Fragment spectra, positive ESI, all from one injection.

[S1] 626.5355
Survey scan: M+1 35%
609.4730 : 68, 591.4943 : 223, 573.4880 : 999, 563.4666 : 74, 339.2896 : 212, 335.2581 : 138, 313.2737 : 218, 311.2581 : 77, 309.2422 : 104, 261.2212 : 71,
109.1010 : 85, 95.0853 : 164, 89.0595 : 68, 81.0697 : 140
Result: Ion C37H72NO6+, likely [M+NH4]+ of C37H68O6; structure open. It comes off at 325 s. Collision energy 35.
Peaks: 573.4880 C37H65O4+ (loss of 2 H2O + NH3); 563.4666 C35H63O5+ (loss of C2H9NO); 339.2896 C21H39O3+; 335.2581 C21H35O3+; 313.2737 C19H37O3+; 311.2581 C19H35O3+; 309.2422 C19H33O3+; 261.2212 C18H29O+; 109.1010 C8H13+; 95.0853 C7H11+; 81.0697 C6H9+

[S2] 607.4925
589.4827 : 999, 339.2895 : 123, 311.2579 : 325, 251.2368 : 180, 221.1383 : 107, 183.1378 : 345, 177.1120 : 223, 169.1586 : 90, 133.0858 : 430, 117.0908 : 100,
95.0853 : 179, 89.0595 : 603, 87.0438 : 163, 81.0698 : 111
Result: Best ion formula, uncertain: C37H67O6+. The spectrum may be mixed. It comes off at 318 s. Collision energy 35.
Peaks: 589.4827 C37H65O5+ (loss of H2O); 339.2895 C21H39O3+; 311.2579 C19H35O3+; 251.2368 C17H31O+; 183.1378 C11H19O2+; 169.1586 C11H21O+; 117.0908 C6H13O2+; 95.0853 C7H11+; 87.0438 C4H7O2+; 81.0698 C6H9+

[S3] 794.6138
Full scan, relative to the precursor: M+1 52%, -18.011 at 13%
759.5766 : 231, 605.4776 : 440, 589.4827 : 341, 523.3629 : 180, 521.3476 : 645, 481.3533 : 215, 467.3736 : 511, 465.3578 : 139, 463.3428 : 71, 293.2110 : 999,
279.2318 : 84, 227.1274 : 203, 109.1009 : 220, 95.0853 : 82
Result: Best ion formula, uncertain: C46H84NO9+. It comes off at 324 s. Collision energy 35.
Peaks: 759.5766 C46H79O8+ (loss of H2O + NH3); 605.4776 C37H65O6+; 589.4827 C37H65O5+; 523.3629 C30H51O7+; 521.3476 C30H49O7+; 481.3533 C28H49O6+; 467.3736 C28H51O5+; 465.3578 C28H49O5+; 463.3428 C28H47O5+; 293.2110 C18H29O3+; 279.2318 C18H31O2+; 227.1274 C12H19O4+; 109.1009 C8H13+; 95.0853 C7H11+

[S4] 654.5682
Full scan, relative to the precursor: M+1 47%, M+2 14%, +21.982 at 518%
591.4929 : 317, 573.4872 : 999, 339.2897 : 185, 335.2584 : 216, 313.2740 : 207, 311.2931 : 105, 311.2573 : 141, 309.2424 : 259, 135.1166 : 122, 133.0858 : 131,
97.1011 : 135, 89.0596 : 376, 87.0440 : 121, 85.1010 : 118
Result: Ion C39H76NO6+, likely [M+NH4]+ of C39H72O6; structure open. Class: Glycerolipids. It comes off at 320 s. Collision energy 35.
Peaks: 573.4872 C37H65O4+ (loss of C2H11NO2); 339.2897 C21H39O3+; 335.2584 C21H35O3+; 313.2740 C19H37O3+; 311.2931 C20H39O2+; 311.2573 C19H35O3+; 309.2424 C19H33O3+; 135.1166 C10H15+; 97.1011 C7H13+; 87.0440 C4H7O2+; 85.1010 C6H13+

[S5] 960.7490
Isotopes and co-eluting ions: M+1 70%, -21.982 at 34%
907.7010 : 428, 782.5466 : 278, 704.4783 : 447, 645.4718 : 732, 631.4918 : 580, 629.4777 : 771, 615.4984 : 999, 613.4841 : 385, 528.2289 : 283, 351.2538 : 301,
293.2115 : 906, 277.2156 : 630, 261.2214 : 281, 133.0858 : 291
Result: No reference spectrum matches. Formula: undetermined. It comes off at 319 s. Collision energy 35.

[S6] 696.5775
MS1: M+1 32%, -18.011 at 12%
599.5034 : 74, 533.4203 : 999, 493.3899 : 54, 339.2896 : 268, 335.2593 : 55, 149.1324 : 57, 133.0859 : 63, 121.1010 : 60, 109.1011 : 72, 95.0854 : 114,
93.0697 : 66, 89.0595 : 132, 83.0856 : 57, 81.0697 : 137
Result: Best ion formula, uncertain: C41H78NO7+. A better scan would help confirm this. Much of the strong signal is not assigned to this ion. It comes off at 325 s. Collision energy 35.

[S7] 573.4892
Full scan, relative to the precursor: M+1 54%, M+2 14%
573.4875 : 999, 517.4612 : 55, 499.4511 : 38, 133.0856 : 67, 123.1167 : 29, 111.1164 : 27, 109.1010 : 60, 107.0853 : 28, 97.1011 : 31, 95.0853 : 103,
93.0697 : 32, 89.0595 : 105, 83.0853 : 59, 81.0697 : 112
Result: Best ion formula, uncertain: C37H65O4+. It comes off at 319 s. Collision energy 35.
Peaks: 573.4875 C37H65O4+ precursor; 517.4612 C34H61O3+ (loss of C3H4O); 499.4511 C34H59O2+ (loss of C3H6O2); 123.1167 C9H15+; 111.1164 C8H15+; 109.1010 C8H13+; 107.0853 C8H11+; 97.1011 C7H13+; 95.0853 C7H11+; 93.0697 C7H9+; 83.0853 C6H11+; 81.0697 C6H9+

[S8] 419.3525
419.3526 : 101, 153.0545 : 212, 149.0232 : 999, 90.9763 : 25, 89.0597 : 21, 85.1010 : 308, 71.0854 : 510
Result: Ion C27H47O3+, likely [M+H]+ of C27H46O3; structure open. A better scan would help confirm this. It comes off at 321 s. Collision energy 35.
Possible structures for C27H46O3 [M+H]+ (probability): CCCCCCCCCCCCCCCCCCCCC1=CC(=O)C=C(OC)C1=O (in silico), p=0.07; COc1c(O)cc(O)cc1CCC(C)CCCC(C)CCCC(C)CCC=C(C)C, p=0.03; not listed, p=0.90
Peaks: 419.3526 C27H47O3+ precursor; 153.0545 C8H9O3+; 85.1010 C6H13+; 71.0854 C5H11+

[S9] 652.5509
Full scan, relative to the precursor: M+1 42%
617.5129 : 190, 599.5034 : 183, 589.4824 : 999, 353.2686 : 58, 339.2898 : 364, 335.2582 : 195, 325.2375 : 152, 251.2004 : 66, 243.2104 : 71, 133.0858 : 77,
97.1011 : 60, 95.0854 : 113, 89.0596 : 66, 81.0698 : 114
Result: Best ion formula, uncertain: C39H74NO6+. It comes off at 326 s. Collision energy 35.
Peaks: 617.5129 C39H69O5+ (loss of H2O + NH3); 599.5034 C39H67O4+ (loss of 2 H2O + NH3); 589.4824 C37H65O5+ (loss of C2H9NO); 353.2686 C21H37O4+; 339.2898 C21H39O3+; 335.2582 C21H35O3+; 325.2375 C19H33O4+; 251.2004 C16H27O2+; 243.2104 C18H27+; 97.1011 C7H13+; 95.0854 C7H11+; 81.0698 C6H9+

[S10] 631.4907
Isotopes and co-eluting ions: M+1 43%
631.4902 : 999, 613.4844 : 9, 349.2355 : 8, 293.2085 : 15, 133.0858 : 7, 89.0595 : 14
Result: Best ion formula, uncertain: C37H68NaO6+. It comes off at 318 s. Collision energy 35.
Peaks: 631.4902 C37H68NaO6+ precursor; 293.2085 C16H30NaO3+

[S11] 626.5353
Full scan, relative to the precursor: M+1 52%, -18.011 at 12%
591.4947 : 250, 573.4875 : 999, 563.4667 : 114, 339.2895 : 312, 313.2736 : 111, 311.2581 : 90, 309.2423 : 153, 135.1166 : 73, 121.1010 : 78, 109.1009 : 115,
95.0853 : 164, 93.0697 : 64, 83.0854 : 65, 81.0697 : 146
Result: Ion C37H72NO6+, likely [M+NH4]+ of C37H68O6; structure open. It comes off at 321 s. Collision energy 35.
Peaks: 591.4947 C37H67O5+ (loss of H2O + NH3); 573.4875 C37H65O4+ (loss of 2 H2O + NH3); 563.4667 C35H63O5+ (loss of C2H9NO); 339.2895 C21H39O3+; 313.2736 C19H37O3+; 311.2581 C19H35O3+; 309.2423 C19H33O3+; 135.1166 C10H15+; 121.1010 C9H13+; 109.1009 C8H13+; 95.0853 C7H11+; 93.0697 C7H9+; 83.0854 C6H11+; 81.0697 C6H9+

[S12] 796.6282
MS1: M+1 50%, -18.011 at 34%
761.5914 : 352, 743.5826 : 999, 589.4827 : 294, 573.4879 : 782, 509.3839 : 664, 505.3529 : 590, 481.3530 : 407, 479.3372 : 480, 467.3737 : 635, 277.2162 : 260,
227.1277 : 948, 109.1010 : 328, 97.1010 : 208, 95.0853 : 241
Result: Best ion formula, uncertain: C46H86NO9+. It comes off at 322 s. Collision energy 35.
Peaks: 761.5914 C46H81O8+ (loss of H2O + NH3); 743.5826 C46H79O7+ (loss of 2 H2O + NH3); 589.4827 C37H65O5+; 573.4879 C37H65O4+; 509.3839 C30H53O6+; 481.3530 C28H49O6+; 479.3372 C28H47O6+; 467.3737 C28H51O5+; 277.2162 C18H29O2+; 227.1277 C12H19O4+; 109.1010 C8H13+; 97.1010 C7H13+; 95.0853 C7H11+

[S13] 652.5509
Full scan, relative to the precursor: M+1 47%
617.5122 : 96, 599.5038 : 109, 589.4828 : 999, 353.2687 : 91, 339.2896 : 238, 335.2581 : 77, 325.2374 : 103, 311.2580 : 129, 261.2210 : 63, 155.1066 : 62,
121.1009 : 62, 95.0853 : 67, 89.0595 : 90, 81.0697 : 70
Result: Best ion formula, uncertain: C39H74NO6+. It comes off at 323 s. Collision energy 35.
Peaks: 617.5122 C39H69O5+ (loss of H2O + NH3); 599.5038 C39H67O4+ (loss of 2 H2O + NH3); 589.4828 C37H65O5+ (loss of C2H9NO); 353.2687 C21H37O4+; 339.2896 C21H39O3+; 335.2581 C21H35O3+; 325.2374 C19H33O4+; 311.2580 C19H35O3+; 261.2210 C18H29O+; 155.1066 C9H15O2+; 121.1009 C9H13+; 95.0853 C7H11+; 81.0697 C6H9+

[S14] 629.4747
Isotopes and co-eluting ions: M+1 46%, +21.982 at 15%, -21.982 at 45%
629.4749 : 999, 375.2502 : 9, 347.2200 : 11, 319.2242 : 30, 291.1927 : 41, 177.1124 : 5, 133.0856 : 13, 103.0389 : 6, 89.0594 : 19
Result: Best ion formula, uncertain: C37H66NaO6+. It comes off at 322 s. Collision energy 35.
Peaks: 629.4749 C37H66NaO6+ precursor; 375.2502 C21H36NaO4+; 319.2242 C18H32NaO3+; 291.1927 C16H28NaO3+; 103.0389 C4H7O3+

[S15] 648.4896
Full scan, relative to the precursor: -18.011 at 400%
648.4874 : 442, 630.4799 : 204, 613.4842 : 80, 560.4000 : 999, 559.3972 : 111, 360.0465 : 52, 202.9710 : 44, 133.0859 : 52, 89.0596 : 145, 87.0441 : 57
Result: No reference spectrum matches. Formula: undetermined. Neutral losses: H2O to 630.4799. Fragments with one fitting formula: 89.0596 C4H9O2+, 87.0441 C4H7O2+. It comes off at 324 s. Collision energy 35.

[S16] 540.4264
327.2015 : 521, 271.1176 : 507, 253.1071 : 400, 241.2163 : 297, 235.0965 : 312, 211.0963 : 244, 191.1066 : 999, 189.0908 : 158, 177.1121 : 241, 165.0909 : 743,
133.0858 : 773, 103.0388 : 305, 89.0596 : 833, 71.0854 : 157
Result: Best ion formula, uncertain: C31H58NO6+. This spectrum alone may not be enough to confirm it. The spectrum may be mixed. It comes off at 319 s. Collision energy 35.
Peaks: 271.1176 C13H19O6+; 253.1071 C13H17O5+; 241.2163 C15H29O2+; 235.0965 C13H15O4+; 211.0963 C11H15O4+; 191.1066 C12H15O2+; 189.0908 C12H13O2+; 165.0909 C10H13O2+; 103.0388 C4H7O3+; 71.0854 C5H11+

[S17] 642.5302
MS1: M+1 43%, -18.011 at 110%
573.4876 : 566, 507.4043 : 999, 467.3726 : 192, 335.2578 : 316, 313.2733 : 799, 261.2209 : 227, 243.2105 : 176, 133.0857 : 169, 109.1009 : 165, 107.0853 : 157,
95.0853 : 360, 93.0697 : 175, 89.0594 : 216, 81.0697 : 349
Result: Best ion formula, uncertain: C37H72NO7+. It comes off at 323 s. Collision energy 35.
Peaks: 467.3726 C28H51O5+; 335.2578 C21H35O3+; 313.2733 C19H37O3+; 261.2209 C18H29O+; 243.2105 C18H27+; 109.1009 C8H13+; 107.0853 C8H11+; 95.0853 C7H11+; 93.0697 C7H9+; 81.0697 C6H9+

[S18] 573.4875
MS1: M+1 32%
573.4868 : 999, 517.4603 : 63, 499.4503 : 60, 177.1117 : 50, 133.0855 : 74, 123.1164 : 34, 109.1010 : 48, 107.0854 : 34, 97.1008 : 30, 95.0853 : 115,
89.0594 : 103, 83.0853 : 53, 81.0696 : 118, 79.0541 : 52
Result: Best ion formula, uncertain: C37H65O4+. It comes off at 323 s. Collision energy 35.
Peaks: 573.4868 C37H65O4+ precursor; 517.4603 C34H61O3+ (loss of C3H4O); 499.4503 C34H59O2+ (loss of C3H6O2); 123.1164 C9H15+; 109.1010 C8H13+; 107.0854 C8H11+; 97.1008 C7H13+; 95.0853 C7H11+; 83.0853 C6H11+; 81.0696 C6H9+; 79.0541 C6H7+

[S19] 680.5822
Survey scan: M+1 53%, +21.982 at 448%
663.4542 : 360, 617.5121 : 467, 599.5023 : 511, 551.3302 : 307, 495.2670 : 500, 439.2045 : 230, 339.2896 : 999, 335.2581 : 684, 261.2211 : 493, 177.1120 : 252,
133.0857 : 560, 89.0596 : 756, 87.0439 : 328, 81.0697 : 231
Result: Ion C41H78NO6+, likely [M+NH4]+ of C41H74O6; structure open. It comes off at 326 s. Collision energy 35.
Peaks: 617.5121 C39H69O5+ (loss of C2H9NO); 599.5023 C39H67O4+ (loss of C2H11NO2); 339.2896 C21H39O3+; 335.2581 C21H35O3+; 261.2211 C18H29O+; 87.0439 C4H7O2+; 81.0697 C6H9+

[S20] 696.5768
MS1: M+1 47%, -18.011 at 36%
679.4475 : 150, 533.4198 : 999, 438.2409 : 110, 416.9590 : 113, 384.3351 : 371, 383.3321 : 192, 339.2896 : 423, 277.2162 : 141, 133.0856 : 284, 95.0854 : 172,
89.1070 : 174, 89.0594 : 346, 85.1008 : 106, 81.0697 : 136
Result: Best ion formula, uncertain: C41H78NO7+. A better scan would help confirm this. It comes off at 322 s. Collision energy 35.

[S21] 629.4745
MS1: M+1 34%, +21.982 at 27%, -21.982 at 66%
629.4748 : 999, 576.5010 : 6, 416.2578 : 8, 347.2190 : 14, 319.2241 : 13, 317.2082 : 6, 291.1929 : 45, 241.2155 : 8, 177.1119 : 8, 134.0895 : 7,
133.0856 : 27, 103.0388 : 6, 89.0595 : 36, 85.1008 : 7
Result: Best ion formula, uncertain: C37H66NaO6+. It comes off at 327 s. Collision energy 35.
Peaks: 629.4748 C37H66NaO6+ precursor; 347.2190 C19H32NaO4+; 319.2241 C18H32NaO3+; 317.2082 C18H30NaO3+; 291.1929 C16H28NaO3+; 241.2155 C15H29O2+; 103.0388 C4H7O3+; 85.1008 C6H13+

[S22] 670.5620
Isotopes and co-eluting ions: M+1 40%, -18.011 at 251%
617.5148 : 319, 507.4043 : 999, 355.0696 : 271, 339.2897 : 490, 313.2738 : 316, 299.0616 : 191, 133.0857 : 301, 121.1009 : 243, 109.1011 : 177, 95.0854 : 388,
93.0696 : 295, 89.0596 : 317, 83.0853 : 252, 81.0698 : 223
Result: Best ion formula, uncertain: C39H76NO7+. It comes off at 321 s. Collision energy 35.
Peaks: 617.5148 C39H69O5+ (loss of 2 H2O + NH3); 339.2897 C21H39O3+; 313.2738 C19H37O3+; 121.1009 C9H13+; 109.1011 C8H13+; 95.0854 C7H11+; 93.0696 C7H9+; 83.0853 C6H11+; 81.0698 C6H9+

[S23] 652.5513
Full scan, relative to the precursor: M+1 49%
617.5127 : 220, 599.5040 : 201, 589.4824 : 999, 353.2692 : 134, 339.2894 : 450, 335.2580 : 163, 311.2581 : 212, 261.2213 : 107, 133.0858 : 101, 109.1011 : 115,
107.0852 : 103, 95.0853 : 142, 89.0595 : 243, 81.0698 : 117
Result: Best ion formula, uncertain: C39H74NO6+. It comes off at 320 s. Collision energy 35.
Peaks: 617.5127 C39H69O5+ (loss of H2O + NH3); 599.5040 C39H67O4+ (loss of 2 H2O + NH3); 589.4824 C37H65O5+ (loss of C2H9NO); 353.2692 C21H37O4+; 339.2894 C21H39O3+; 335.2580 C21H35O3+; 311.2581 C19H35O3+; 261.2213 C18H29O+; 109.1011 C8H13+; 107.0852 C8H11+; 95.0853 C7H11+; 81.0698 C6H9+

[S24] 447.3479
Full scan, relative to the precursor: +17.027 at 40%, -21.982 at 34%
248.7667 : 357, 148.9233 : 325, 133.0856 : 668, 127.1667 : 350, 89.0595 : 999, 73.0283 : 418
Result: Ion C28H47O4+, likely [M+H]+ of C28H46O4; structure open. It comes off at 322 s. Collision energy 35.
Peaks: 73.0283 C3H5O2+

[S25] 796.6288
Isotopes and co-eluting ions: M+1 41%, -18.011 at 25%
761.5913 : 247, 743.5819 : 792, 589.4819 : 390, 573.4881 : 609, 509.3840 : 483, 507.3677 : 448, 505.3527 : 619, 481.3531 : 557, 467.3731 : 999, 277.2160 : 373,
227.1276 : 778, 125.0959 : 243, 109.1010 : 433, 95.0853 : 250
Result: Best ion formula, uncertain: C46H86NO9+. It comes off at 318 s. Collision energy 35.
Peaks: 761.5913 C46H81O8+ (loss of H2O + NH3); 743.5819 C46H79O7+ (loss of 2 H2O + NH3); 589.4819 C37H65O5+; 573.4881 C37H65O4+; 509.3840 C30H53O6+; 507.3677 C30H51O6+; 481.3531 C28H49O6+; 467.3731 C28H51O5+; 277.2160 C18H29O2+; 227.1276 C12H19O4+; 125.0959 C8H13O+; 109.1010 C8H13+; 95.0853 C7H11+

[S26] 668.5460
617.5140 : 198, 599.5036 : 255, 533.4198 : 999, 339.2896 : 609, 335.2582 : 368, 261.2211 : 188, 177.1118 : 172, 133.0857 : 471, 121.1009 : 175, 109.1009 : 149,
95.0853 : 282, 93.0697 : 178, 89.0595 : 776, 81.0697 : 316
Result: Best ion formula, uncertain: C39H74NO7+. A better scan would help confirm this. The spectrum may be mixed. It comes off at 323 s. Collision energy 35.
Peaks: 339.2896 C21H39O3+; 335.2582 C21H35O3+; 261.2211 C18H29O+; 121.1009 C9H13+; 109.1009 C8H13+; 95.0853 C7H11+; 93.0697 C7H9+; 81.0697 C6H9+

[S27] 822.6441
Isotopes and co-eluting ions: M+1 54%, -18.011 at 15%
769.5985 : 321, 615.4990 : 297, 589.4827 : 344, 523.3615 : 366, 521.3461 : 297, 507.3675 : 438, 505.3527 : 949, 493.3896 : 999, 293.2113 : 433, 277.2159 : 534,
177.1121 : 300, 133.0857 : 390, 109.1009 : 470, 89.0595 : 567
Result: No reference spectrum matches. Formula: undetermined. Fragments with one fitting formula: 109.1009 C8H13+, 89.0595 C4H9O2+. Often a marker: 89.0595 (polyethylene glycol unit); isomers are possible. It comes off at 326 s. Collision energy 35.

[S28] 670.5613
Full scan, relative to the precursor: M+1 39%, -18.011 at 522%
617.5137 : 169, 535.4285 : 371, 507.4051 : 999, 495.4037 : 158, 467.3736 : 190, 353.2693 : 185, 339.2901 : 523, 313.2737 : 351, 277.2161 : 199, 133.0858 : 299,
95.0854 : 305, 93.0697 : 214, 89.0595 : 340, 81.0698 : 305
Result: Best ion formula, uncertain: C39H76NO7+. A better scan would help confirm this. It comes off at 324 s. Collision energy 35.
Peaks: 617.5137 C39H69O5+ (loss of 2 H2O + NH3); 495.4037 C30H55O5+; 467.3736 C28H51O5+; 353.2693 C21H37O4+; 339.2901 C21H39O3+; 313.2737 C19H37O3+; 277.2161 C18H29O2+; 95.0854 C7H11+; 93.0697 C7H9+; 81.0698 C6H9+

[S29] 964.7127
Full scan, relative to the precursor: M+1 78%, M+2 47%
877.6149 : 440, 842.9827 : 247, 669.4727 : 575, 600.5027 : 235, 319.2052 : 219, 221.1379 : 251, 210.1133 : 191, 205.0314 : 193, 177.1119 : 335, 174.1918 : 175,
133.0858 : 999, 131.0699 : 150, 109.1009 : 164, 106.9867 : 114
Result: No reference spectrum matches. Formula: undetermined. Fragments with one fitting formula: 109.1009 C8H13+. It comes off at 320 s. Collision energy 35.

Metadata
Organism or sample type: Homo sapiens
Acquired on: Obitrap ID-X Tribrid
Sample: decomposition stage: Fresh; time: 2-10 days (fresh, pre-placement); method: reversed-phase C18, positive ESI, lipidomics; clinical group: deceased body donor; material: tibial bone
Dataset: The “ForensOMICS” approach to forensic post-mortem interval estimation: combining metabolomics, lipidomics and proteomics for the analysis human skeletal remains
